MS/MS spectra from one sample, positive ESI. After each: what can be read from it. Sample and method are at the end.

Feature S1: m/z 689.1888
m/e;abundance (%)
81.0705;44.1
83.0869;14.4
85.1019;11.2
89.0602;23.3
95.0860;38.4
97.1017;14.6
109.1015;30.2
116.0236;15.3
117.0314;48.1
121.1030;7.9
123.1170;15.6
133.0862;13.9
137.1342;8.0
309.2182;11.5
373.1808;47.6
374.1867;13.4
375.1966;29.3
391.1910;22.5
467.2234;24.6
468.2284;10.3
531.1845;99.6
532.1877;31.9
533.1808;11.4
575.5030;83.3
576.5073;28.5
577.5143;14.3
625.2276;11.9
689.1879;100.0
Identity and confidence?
Small ions: 133.0862 C6H13O3+, 123.1170 C9H15+, 109.1015 C8H13+, 97.1017 C7H13+, 95.0860 C7H11+, 89.0602 C4H9O2+, 85.1019 C6H13+, 81.0705 C6H9+. Possible markers: 89.0602 (polyethylene glycol unit). No formula scored well. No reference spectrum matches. Observed at 5.6 min.

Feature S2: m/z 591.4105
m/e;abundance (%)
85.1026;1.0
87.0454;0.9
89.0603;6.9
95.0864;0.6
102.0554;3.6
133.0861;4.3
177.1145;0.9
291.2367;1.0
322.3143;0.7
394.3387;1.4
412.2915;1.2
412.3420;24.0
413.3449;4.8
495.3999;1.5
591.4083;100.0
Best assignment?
Ion formula C29H60NaO10+; adduct and structure open. This ion alone may not settle the call. Observed at 5.4 min.

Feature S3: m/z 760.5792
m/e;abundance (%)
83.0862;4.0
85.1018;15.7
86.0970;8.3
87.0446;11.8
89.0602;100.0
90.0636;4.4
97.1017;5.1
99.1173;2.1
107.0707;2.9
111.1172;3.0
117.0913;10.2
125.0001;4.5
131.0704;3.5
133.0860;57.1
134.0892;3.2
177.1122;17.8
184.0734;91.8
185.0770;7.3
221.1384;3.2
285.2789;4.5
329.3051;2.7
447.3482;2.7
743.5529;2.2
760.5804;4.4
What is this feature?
Small ions: 117.0913 C6H13O2+, 97.1017 C7H13+, 89.0602 C4H9O2+, 87.0446 C4H7O2+, 86.0970 C5H12N+, 85.1018 C6H13+. Possible markers: 89.0602 (polyethylene glycol unit). No formula scored well. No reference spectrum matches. Observed at 5.7 min.

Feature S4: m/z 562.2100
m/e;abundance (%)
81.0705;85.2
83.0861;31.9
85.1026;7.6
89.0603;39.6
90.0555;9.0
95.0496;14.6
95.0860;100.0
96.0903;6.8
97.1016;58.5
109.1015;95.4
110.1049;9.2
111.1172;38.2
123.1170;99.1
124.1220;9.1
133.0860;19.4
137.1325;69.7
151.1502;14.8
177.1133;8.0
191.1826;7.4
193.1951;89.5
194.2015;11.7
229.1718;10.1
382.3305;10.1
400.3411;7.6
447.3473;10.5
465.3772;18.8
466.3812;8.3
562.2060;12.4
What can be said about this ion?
Small ions: 137.1325 C10H17+, 123.1170 C9H15+, 111.1172 C8H15+, 109.1015 C8H13+, 97.1016 C7H13+, 95.0860 C7H11+, 95.0496 C6H7O+, 90.0555 C3H8NO2+, 89.0603 C4H9O2+, 83.0861 C6H11+, 81.0705 C6H9+. Possible markers: 89.0603 (polyethylene glycol unit). No formula scored well. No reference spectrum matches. Observed at 5.7 min.

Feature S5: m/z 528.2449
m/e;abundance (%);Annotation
81.0705;8.2;C6H9+
83.0861;100.0;C6H11+
84.0893;5.8;
85.1018;14.6;C6H13+
89.0604;2.9;
95.0496;20.1;C6H7O+
95.0861;6.0;C7H11+
97.1017;91.7;C7H13+
98.1050;8.1;
107.0496;4.6;C7H7O+
109.1017;3.8;
111.1172;72.0;C8H15+
112.1204;5.9;
123.1169;3.2;
125.1327;41.5;C9H17+
126.1362;5.9;
139.1481;19.1;C10H19+
153.1642;2.6;
193.1954;3.0;
195.2108;54.7;C14H27+
196.2143;8.6;
255.1050;3.1;
269.1208;4.1;C14H21O3S+
283.1358;3.1;
297.1511;3.4;
353.2145;9.9;C20H33O3S+ (C6H9NO3S lost)
447.3476;3.6;
528.2448;13.4;C26H42NO6S2+ precursor
Annotation?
Tentative composition C26H42NO6S2+. Observed at 5.7 min.

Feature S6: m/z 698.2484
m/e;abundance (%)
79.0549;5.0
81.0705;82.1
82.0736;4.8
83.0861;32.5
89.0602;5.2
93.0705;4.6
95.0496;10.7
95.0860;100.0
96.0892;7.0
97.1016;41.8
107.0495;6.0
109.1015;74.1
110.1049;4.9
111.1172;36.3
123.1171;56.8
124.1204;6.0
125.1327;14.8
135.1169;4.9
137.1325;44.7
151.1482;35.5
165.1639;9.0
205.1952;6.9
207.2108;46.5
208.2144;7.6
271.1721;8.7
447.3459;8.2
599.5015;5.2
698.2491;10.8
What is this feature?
Candidate ion formulas, none certain: C28H44NO19+ (score 0.56, explains 87%); C26H45NNaO19+ (score 0.11, explains 87%). Under C28H44NO19+: assigned ions: 207.2108 C15H27+, 205.1952 C15H25+, 165.1639 C12H21+, 151.1482 C11H19+, 137.1325 C10H17+, 135.1169 C10H15+, 125.1327 C9H17+, 123.1171 C9H15+, 111.1172 C8H15+, 109.1015 C8H13+, 107.0495 C7H7O+, 97.1016 C7H13+, 95.0860 C7H11+, 95.0496 C6H7O+, 93.0705 C7H9+, 89.0602 C4H9O2+, 83.0861 C6H11+, 81.0705 C6H9+, 79.0549 C6H7+. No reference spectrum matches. Observed at 5.6 min.

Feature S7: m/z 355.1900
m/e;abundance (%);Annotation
81.0705;6.5;C6H9+
83.0861;6.5;C6H11+
85.0653;2.2;
93.0707;2.6;
95.0860;9.7;C7H11+
97.1017;3.7;
99.0919;3.1;
100.0763;3.5;
105.0339;31.1;C7H5O+
106.0373;2.6;
107.0860;3.3;
109.1015;6.3;C8H13+
111.1171;100.0;C8H15+
112.1204;9.8;
121.1016;3.5;
123.1167;3.4;
135.1171;2.7;
137.1326;2.2;
149.1327;2.7;
233.1530;3.8;
303.2680;2.4;
321.2785;21.1;
322.2823;2.4;
324.3260;5.2;
338.3422;4.5;
339.2898;4.7;
Which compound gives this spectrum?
Tentatively 2,2,4-Trimethylpentane-1,3-diyl dibenzoate, CC(C)C(OC(=O)c1ccccc1)C(C)(C)COC(=O)c1ccccc1 or a related isomer (C22H26O4, [M+H]+). Class: Benzene and substituted derivatives. Observed at 5.6 min.
Ranked candidates for C22H26O4 [M+H]+: 2,2,4-Trimethylpentane-1,3-diyl dibenzoate, CC(C)C(OC(=O)c1ccccc1)C(C)(C)COC(=O)c1ccccc1 0.42; something else 0.58

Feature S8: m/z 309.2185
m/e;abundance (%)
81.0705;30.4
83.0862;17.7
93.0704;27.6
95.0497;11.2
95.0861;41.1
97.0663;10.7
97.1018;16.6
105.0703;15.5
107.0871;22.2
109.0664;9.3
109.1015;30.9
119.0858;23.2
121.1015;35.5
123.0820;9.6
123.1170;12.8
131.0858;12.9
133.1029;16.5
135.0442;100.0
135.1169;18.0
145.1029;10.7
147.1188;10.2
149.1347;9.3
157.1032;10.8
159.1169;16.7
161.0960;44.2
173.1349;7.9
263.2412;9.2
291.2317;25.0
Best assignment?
Small ions: 159.1169 C12H15+, 135.1169 C10H15+, 131.0858 C10H11+, 123.1170 C9H15+, 121.1015 C9H13+, 119.0858 C9H11+, 109.1015 C8H13+, 105.0703 C8H9+, 97.1018 C7H13+, 95.0861 C7H11+, 95.0497 C6H7O+, 93.0704 C7H9+, 83.0862 C6H11+, 81.0705 C6H9+. Candidate ion formulas, none certain: C15H34O4P+ (score 0.32, explains 83%). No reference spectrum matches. Observed at 5.3 min.

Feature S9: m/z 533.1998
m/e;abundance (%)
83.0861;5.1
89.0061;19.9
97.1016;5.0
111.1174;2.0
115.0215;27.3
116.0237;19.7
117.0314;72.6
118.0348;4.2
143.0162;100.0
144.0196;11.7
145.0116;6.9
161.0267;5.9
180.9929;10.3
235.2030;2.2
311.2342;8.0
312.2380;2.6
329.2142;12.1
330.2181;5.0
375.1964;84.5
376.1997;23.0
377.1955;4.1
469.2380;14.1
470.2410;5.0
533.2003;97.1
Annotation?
Small ions: 97.1016 C7H13+, 83.0861 C6H11+. No formula scored well. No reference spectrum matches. Observed at 5.7 min.

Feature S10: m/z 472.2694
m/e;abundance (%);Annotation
91.0547;100.0;C7H7+
92.0580;8.7;
111.1171;53.8;C8H15+
112.1204;5.2;
127.1118;3.2;
149.0233;2.1;
199.1691;16.1;C12H23O2+
200.1725;2.5;
257.0804;2.3;
Best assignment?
Tentatively CC(C)C(=O)OCC(C)(C)C(OC(=O)c1ccccc1C(=O)OCc1ccccc1)C(C)C or a related isomer (C27H34O6, [M+NH4]+). Class: Benzene and substituted derivatives. Observed at 5.7 min.
Ranked candidates for C27H34O6 [M+NH4]+: CC(C)C(=O)OCC(C)(C)C(OC(=O)c1ccccc1C(=O)OCc1ccccc1)C(C)C 0.55; CCC(OC(=O)c1ccccc1C(=O)OCc1ccccc1)C(C)C(C)(C)OC(=O)C(C)C 0.03; something else 0.42

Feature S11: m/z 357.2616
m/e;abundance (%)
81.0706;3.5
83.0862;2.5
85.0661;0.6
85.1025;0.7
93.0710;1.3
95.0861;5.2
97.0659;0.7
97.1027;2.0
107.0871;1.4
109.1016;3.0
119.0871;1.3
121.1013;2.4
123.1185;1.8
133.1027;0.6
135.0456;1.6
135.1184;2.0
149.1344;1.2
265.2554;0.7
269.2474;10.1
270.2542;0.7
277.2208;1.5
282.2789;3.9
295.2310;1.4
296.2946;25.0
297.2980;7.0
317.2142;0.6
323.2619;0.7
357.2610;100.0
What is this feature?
Small ions: 121.1013 C9H13+, 109.1016 C8H13+, 95.0861 C7H11+, 83.0862 C6H11+, 81.0706 C6H9+. No formula scored well. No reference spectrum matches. Observed at 5.3 min.

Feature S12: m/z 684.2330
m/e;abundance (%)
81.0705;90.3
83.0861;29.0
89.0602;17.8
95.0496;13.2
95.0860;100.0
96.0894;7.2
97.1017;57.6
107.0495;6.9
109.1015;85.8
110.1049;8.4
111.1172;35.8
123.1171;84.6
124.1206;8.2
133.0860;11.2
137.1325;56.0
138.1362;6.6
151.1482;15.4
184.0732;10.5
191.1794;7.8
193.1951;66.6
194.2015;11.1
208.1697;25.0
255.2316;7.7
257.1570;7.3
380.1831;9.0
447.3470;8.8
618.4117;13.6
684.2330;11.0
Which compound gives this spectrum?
Candidate ion formulas, none certain: C27H42NO19+ (score 0.55, explains 88%); C25H43NNaO19+ (score 0.11, explains 88%). Under C27H42NO19+: assigned ions: 255.2316 C16H31O2+, 208.1697 C13H22NO+, 193.1951 C14H25+, 191.1794 C14H23+, 151.1482 C11H19+, 137.1325 C10H17+, 133.0860 C6H13O3+, 123.1171 C9H15+, 111.1172 C8H15+, 109.1015 C8H13+, 107.0495 C7H7O+, 97.1017 C7H13+, 95.0860 C7H11+, 95.0496 C6H7O+, 89.0602 C4H9O2+, 83.0861 C6H11+, 81.0705 C6H9+. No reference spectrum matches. Observed at 5.6 min.

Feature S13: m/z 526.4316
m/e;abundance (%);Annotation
81.0705;10.6;C6H9+
83.0861;100.0;C6H11+
85.1018;21.9;C6H13+
89.0602;45.2;
95.0496;17.1;C6H7O+
95.0860;5.5;C7H11+
97.1016;97.7;C7H13+
99.1173;3.6;
107.0495;5.6;C7H7O+
109.1015;5.0;C8H13+
111.1172;80.0;C8H15+
123.1169;3.9;
125.1326;49.9;C9H17+
133.0860;29.2;
139.1481;21.0;C10H19+
153.1638;3.7;
177.1121;9.7;
193.1950;4.3;C14H25+
195.2108;63.8;C14H27+
255.1048;3.9;
269.1207;4.6;
271.2629;3.1;
283.1364;4.4;
297.1510;4.1;
327.2011;4.9;C14H31O8+ (C13H29N lost)
353.2144;13.8;
447.3470;3.9;
509.4053;5.0;C27H57O8+ (NH3 lost)
What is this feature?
C27H60NO8+; most likely C27H56O8 as [M+NH4]+. No structure assigned. Class: Organooxygen compounds. A better scan would help confirm this. Observed at 5.7 min.
Ranked candidates for C27H56O8 [M+NH4]+: CCCCCCCCCCCCCOCCOCCOCCOCCOCCOCCOCCO 0.30; CC(C)CCCCCCCCCCOCCOCCOCCOCCOCCOCCOCCO 0.14; something else 0.56

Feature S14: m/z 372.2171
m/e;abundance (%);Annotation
81.0705;4.3;C6H9+
83.0861;3.5;
88.0762;3.3;
90.9772;2.2;
95.0861;5.9;C7H11+
97.1027;2.0;
105.0339;23.0;C7H5O+
106.0374;2.1;
109.1016;4.0;C8H13+
111.1172;100.0;C8H15+
112.1204;9.3;
233.1534;9.5;C15H21O2+ (C7H9NO2 lost)
234.1575;2.1;
283.2626;7.8;
309.2788;10.1;
310.2817;2.8;
327.2272;4.2;
Which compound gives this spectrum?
[M+NH4]+ of C22H26O4; best candidate, uncertain: 2,2,4-Trimethylpentane-1,3-diyl dibenzoate, CC(C)C(OC(=O)c1ccccc1)C(C)(C)COC(=O)c1ccccc1. Class: Benzene and substituted derivatives. Observed at 5.6 min.
Ranked candidates for C22H26O4 [M+NH4]+: 2,2,4-Trimethylpentane-1,3-diyl dibenzoate, CC(C)C(OC(=O)c1ccccc1)C(C)(C)COC(=O)c1ccccc1 0.52; something else 0.48

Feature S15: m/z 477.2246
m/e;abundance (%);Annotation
89.0602;5.1;
91.0547;3.8;C7H7+
111.1171;16.9;C8H15+
112.1204;1.9;
131.0468;1.2;
133.0860;2.8;
171.0052;4.1;
177.1121;1.0;
279.0626;41.8;C15H12NaO4+ (C12H22O2 lost)
280.0659;8.4;
389.1721;7.6;C23H26NaO4+ (C4H8O2 lost)
390.1749;2.2;
477.2248;100.0;C27H34NaO6+ precursor
What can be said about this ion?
Tentatively CC(C)C(=O)OCC(C)(C)C(OC(=O)c1ccccc1C(=O)OCc1ccccc1)C(C)C or a related isomer (C27H34O6, [M+Na]+). Class: Benzene and substituted derivatives. Observed at 5.7 min.
Ranked candidates for C27H34O6 [M+Na]+: CC(C)C(=O)OCC(C)(C)C(OC(=O)c1ccccc1C(=O)OCc1ccccc1)C(C)C 0.55; CCCC(=O)OCC(C)(C)C(OC(=O)c1ccccc1C(=O)OCc1ccccc1)C(C)C 0.08; CC(C)C(=O)OC(C(C)C)C(C)(C)COC(=O)c1ccccc1C(=O)OCc1ccccc1 (in silico) 0.03; something else 0.34

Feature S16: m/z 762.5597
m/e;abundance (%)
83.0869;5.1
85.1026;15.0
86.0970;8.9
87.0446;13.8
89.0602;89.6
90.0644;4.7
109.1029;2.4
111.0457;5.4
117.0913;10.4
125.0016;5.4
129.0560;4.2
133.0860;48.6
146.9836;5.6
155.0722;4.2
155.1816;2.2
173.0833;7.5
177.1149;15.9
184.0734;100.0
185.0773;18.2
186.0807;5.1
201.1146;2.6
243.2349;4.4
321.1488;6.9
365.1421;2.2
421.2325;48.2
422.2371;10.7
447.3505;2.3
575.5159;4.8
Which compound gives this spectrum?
Small ions: 117.0913 C6H13O2+, 89.0602 C4H9O2+, 87.0446 C4H7O2+, 86.0970 C5H12N+. Possible markers: 89.0602 (polyethylene glycol unit). No formula scored well. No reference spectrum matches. Observed at 5.4 min.

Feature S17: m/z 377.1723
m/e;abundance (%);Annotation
81.0705;6.9;C6H9+
83.0870;3.3;
85.1026;3.7;
87.0454;2.3;
89.0603;24.6;
93.0705;4.4;C7H9+
95.0505;2.7;
95.0860;8.3;C7H11+
97.0663;3.3;
97.1027;3.9;
107.0860;4.1;C8H11+
109.1015;5.2;C8H13+
111.1173;7.5;C8H15+
119.0871;2.9;
121.1028;3.6;
123.1186;2.9;
133.0860;12.1;
135.1183;3.5;
145.0260;11.4;C7H6NaO2+
149.0236;4.4;C8H5O3+
151.0984;3.9;
195.1227;10.9;
227.2040;2.5;
255.1360;6.7;C15H20NaO2+ (C7H6O2 lost)
255.2318;6.8;
331.2612;5.6;
347.2641;2.4;
377.1722;100.0;C22H26NaO4+ precursor
Which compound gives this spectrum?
Tentatively 2,2,4-Trimethylpentane-1,3-diyl dibenzoate, CC(C)C(OC(=O)c1ccccc1)C(C)(C)COC(=O)c1ccccc1 or a related isomer (C22H26O4, [M+Na]+). This ion alone may not settle the call. Observed at 5.6 min.

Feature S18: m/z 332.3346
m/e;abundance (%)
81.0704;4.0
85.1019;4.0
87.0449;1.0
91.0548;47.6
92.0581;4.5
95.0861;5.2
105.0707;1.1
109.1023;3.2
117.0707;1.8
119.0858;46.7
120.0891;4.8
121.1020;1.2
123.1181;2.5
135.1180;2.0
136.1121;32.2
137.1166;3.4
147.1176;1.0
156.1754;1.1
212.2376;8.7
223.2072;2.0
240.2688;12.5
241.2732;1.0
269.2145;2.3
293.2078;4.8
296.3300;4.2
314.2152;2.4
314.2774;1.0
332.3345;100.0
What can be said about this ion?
Small ions: 119.0858 C9H11+, 95.0861 C7H11+, 91.0548 C7H7+, 85.1019 C6H13+, 81.0704 C6H9+. Possible markers: 91.0548 (benzyl or tropylium). No formula scored well. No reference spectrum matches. Observed at 5.3 min.

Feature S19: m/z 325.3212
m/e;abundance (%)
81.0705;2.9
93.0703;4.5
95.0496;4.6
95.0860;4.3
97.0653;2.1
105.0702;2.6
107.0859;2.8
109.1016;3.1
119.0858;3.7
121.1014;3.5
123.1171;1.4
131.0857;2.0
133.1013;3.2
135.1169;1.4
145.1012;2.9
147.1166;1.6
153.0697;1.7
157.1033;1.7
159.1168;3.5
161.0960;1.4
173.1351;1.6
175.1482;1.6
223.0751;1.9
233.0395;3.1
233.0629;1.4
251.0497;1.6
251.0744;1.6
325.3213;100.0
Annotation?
Candidate ion formulas, none certain: C20H41N2O+ (score 0.53, explains 83%). If right, neutral C20H40N2O, [M+H]+. Under C20H41N2O+: assigned ions: 175.1482 C13H19+, 159.1168 C12H15+, 147.1166 C11H15+, 145.1012 C11H13+, 135.1169 C10H15+, 133.1013 C10H13+, 131.0857 C10H11+, 123.1171 C9H15+, 121.1014 C9H13+, 119.0858 C9H11+, 109.1016 C8H13+, 107.0859 C8H11+, 105.0702 C8H9+, 97.0653 C6H9O+, 95.0860 C7H11+, 95.0496 C6H7O+, 93.0703 C7H9+, 81.0705 C6H9+. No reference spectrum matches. Observed at 5.2 min.

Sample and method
Organism: Zea mays
Instrument: Q-Exactive
Method: Q-Exactive LC-MS/MS
Health: infected
Dataset: 3D-Maize I
